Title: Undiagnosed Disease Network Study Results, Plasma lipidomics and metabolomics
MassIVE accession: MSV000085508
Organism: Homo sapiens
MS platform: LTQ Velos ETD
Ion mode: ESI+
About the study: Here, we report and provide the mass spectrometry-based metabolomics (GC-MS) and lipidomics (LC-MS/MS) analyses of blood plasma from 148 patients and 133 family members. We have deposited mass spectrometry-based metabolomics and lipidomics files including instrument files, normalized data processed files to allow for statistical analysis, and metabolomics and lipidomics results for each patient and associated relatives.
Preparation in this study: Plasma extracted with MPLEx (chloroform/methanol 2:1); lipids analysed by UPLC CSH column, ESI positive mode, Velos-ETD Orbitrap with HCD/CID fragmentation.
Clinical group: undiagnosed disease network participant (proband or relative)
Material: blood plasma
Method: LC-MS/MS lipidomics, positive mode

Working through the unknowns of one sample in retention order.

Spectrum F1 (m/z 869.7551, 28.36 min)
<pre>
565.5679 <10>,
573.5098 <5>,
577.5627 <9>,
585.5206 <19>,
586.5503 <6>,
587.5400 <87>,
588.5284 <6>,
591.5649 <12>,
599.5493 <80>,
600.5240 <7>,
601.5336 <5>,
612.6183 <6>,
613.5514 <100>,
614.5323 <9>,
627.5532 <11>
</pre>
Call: Likely formula C54H102O6 ([M+Na]+, ion C54H102NaO6+). A better scan would help confirm this.
Peaks:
573.5098 = C34H69O6+
585.5206 = C37H70NaO3+
587.5400 = C39H71O3+
613.5514 = C39H74NaO3+
627.5532 = C38H75O6+

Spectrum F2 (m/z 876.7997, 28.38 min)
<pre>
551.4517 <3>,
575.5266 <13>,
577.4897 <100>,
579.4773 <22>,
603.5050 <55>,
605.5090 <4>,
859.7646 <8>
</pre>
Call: Tentative composition C55H106NO6+. Some main peaks are unassigned, so the spectrum may be mixed.

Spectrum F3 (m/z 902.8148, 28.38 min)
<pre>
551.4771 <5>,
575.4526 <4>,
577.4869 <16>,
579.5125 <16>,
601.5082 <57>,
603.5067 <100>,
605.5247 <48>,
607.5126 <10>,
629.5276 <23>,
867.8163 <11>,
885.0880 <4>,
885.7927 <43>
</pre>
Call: Tentative composition C57H108NO6+. Some main peaks are unassigned, so the spectrum may be mixed.

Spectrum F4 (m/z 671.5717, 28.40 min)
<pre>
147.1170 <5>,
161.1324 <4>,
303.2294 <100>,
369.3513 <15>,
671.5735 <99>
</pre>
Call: Tentatively the lipid CE 18:2 (C45H76O2, [M+Na]+).
Peaks:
147.1170 = C11H15+
161.1324 = C12H17+
303.2294 = C18H32NaO2+
369.3513 = C27H45+
671.5735 = precursor

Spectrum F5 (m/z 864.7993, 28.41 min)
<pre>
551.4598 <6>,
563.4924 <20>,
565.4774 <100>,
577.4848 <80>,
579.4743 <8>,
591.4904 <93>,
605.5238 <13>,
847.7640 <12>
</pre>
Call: The ion is C54H106NO6+. Some main peaks are unassigned, so the spectrum may be mixed.

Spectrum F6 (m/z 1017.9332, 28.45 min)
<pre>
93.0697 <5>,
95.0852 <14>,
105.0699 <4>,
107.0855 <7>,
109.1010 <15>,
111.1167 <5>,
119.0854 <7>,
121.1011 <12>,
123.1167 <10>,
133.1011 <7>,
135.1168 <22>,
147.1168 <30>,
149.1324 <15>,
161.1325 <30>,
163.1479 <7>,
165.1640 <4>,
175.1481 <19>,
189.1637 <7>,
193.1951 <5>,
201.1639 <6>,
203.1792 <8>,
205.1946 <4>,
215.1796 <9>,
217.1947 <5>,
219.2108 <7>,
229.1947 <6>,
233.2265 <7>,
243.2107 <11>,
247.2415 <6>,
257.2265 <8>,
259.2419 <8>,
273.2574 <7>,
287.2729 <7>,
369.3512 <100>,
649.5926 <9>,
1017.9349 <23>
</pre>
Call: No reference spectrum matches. No formula scored well. Small ions: 163.1479 C12H19+, 161.1325 C12H17+, 149.1324 C11H17+, 147.1168 C11H15+, 135.1168 C10H15+, 133.1011 C10H13+, 123.1167 C9H15+, 121.1011 C9H13+, 119.0854 C9H11+, 111.1167 C8H15+, 109.1010 C8H13+, 107.0855 C8H11+, 95.0852 C7H11+.

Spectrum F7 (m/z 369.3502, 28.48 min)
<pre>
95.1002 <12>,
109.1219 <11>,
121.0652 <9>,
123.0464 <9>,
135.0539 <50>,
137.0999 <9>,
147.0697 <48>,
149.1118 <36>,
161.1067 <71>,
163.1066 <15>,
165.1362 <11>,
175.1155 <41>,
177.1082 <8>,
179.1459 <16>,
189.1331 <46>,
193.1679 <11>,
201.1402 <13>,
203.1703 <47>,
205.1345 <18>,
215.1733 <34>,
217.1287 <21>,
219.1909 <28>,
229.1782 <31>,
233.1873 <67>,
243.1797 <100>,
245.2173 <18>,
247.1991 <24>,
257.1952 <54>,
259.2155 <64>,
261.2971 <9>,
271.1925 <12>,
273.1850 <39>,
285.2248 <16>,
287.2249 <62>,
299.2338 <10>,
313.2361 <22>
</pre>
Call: The ion is C27H45+. A better scan would help confirm this. Some main peaks are unassigned, so the spectrum may be mixed.

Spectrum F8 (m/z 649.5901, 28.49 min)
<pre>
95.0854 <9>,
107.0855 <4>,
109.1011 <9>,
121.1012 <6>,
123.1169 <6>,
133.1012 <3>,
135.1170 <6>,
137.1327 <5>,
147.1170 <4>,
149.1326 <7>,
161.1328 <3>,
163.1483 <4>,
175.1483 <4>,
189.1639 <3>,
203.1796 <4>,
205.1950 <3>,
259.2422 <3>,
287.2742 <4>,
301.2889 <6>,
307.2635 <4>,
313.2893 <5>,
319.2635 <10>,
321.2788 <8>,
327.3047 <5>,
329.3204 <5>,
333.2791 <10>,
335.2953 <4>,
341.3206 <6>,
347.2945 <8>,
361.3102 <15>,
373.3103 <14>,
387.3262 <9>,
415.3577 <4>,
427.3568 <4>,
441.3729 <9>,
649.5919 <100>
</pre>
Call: Tentative composition C45H77O2+.
Peaks:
95.0854 = C7H11+
107.0855 = C8H11+
109.1011 = C8H13+
121.1012 = C9H13+
123.1169 = C9H15+
133.1012 = C10H13+
135.1170 = C10H15+
137.1327 = C10H17+
147.1170 = C11H15+
149.1326 = C11H17+
161.1328 = C12H17+
163.1483 = C12H19+
175.1483 = C13H19+
189.1639 = C14H21+
203.1796 = C15H23+
205.1950 = C15H25+
259.2422 = C19H31+
287.2742 = C21H35+
301.2889 = C22H37+
307.2635 = C20H35O2+
313.2893 = C23H37+
319.2635 = C21H35O2+
321.2788 = C21H37O2+
327.3047 = C24H39+
329.3204 = C24H41+
333.2791 = C22H37O2+
335.2953 = C22H39O2+
341.3206 = C25H41+
347.2945 = C23H39O2+
361.3102 = C24H41O2+
373.3103 = C25H41O2+
387.3262 = C26H43O2+
415.3577 = C28H47O2+
427.3568 = C29H47O2+
441.3729 = C30H49O2+
649.5919 = precursor

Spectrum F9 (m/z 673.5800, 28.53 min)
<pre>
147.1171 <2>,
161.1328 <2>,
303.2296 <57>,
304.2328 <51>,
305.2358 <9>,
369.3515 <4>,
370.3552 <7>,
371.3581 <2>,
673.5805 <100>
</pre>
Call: The ion is C45H76NaO2+. What was isolated is the M+2 isotope of that ion.

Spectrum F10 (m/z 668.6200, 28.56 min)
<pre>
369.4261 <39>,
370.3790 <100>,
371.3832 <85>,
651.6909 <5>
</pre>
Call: Tentative composition C41H82NO5+. A better scan would help confirm this. Some main peaks are unassigned, so the spectrum may be mixed.

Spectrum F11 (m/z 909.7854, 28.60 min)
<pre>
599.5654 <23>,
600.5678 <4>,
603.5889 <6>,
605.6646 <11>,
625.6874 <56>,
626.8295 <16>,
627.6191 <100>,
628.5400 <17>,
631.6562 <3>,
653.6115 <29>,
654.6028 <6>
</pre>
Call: The ion is C57H106NaO6+. A better scan would help confirm this.

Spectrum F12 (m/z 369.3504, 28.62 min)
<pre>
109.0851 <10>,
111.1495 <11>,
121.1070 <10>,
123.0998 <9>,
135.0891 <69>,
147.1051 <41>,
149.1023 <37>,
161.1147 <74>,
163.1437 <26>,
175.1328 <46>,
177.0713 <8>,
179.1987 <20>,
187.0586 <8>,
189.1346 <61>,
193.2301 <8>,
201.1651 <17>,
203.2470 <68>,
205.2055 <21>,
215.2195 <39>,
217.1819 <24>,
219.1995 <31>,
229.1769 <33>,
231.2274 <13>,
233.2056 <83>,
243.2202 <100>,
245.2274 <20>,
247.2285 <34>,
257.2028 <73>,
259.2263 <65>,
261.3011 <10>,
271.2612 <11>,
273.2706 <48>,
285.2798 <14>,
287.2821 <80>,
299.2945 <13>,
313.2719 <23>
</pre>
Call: The ion is C27H45+. A better scan would help confirm this. Some main peaks are unassigned, so the spectrum may be mixed.

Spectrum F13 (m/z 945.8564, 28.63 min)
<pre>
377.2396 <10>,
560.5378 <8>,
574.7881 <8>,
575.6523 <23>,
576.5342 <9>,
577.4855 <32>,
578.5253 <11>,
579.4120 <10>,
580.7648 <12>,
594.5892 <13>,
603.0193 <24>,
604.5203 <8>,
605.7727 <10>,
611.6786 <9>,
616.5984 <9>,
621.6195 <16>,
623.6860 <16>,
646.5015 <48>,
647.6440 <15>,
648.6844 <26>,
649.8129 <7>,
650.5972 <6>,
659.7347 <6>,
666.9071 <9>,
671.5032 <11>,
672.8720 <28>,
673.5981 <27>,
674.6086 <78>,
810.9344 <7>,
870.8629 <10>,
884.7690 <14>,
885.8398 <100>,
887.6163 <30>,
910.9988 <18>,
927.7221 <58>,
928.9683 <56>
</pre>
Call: Tentative composition C59H113N2O6+. This ion alone may not settle the call.

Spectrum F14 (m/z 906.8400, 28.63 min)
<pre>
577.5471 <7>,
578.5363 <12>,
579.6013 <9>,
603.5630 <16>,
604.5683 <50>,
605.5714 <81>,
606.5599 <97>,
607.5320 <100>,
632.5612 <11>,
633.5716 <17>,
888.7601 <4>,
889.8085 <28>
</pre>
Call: Tentative composition C57H110NO6+. What was isolated is the M+2 isotope of that ion.

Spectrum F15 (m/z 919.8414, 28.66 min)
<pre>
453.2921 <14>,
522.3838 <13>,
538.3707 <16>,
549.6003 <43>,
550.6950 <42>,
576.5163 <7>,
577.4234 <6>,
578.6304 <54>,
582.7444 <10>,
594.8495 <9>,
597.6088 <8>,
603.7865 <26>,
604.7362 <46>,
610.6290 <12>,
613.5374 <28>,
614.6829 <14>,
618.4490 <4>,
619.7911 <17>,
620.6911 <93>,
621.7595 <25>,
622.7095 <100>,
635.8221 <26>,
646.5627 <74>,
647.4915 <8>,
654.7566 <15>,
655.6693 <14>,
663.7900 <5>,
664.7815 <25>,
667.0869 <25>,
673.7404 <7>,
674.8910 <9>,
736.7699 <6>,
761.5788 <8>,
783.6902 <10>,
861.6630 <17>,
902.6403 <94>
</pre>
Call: Tentative composition C57H111N2O6+. This ion alone may not settle the call.

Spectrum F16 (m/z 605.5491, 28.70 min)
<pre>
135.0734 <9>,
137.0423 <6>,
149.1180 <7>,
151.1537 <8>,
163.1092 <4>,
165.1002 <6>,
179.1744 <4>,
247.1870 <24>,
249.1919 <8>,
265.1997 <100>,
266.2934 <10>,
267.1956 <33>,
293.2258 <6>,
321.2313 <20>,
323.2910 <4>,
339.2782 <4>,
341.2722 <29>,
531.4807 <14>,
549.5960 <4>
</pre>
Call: The ion is C39H73O4+. A better scan would help confirm this.
